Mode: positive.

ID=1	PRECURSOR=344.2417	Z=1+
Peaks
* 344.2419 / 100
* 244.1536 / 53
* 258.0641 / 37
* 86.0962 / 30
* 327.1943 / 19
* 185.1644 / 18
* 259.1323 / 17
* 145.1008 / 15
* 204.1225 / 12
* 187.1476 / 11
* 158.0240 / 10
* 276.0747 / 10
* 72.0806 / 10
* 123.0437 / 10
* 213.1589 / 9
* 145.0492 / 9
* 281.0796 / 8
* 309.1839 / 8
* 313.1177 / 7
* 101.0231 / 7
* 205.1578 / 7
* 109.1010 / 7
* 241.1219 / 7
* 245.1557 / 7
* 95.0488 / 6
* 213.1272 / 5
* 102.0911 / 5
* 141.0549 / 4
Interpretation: Ion formula probably C18H34NO5+. A better scan would help confirm this. RT = 3.2 min.
Peak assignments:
- 72.0806 C4H10N+
- 86.0962 C5H12N+
- 95.0488 C6H7O+
- 101.0231 C4H5O3+
- 102.0911 C5H12NO+
- 109.1010 C8H13+
- 123.0437 C7H7O2+
- 141.0549 C7H9O3+
- 145.0492 C6H9O4+ (C12H25NO lost)
- 145.1008 C11H13+ (C7H21NO5 lost)
- 187.1476 C14H19+ (C4H15NO5 lost)
- 204.1225 C9H18NO4+ (C9H16O lost)
- 213.1272 C15H17O+ (C3H17NO4 lost)
- 244.1536 C12H22NO4+ (C6H12O lost)
- 344.2419 C18H34NO5+ (precursor)

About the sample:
Organism or sample type: Alternaria
Acquired on: Q Exactive
Study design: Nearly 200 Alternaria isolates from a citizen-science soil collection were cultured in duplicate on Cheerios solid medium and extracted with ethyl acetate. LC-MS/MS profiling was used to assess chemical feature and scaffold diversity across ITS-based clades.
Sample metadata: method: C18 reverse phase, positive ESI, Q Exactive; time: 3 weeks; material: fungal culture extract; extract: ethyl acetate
Data set: Chemical and Genetic Fungal Diversity
Repository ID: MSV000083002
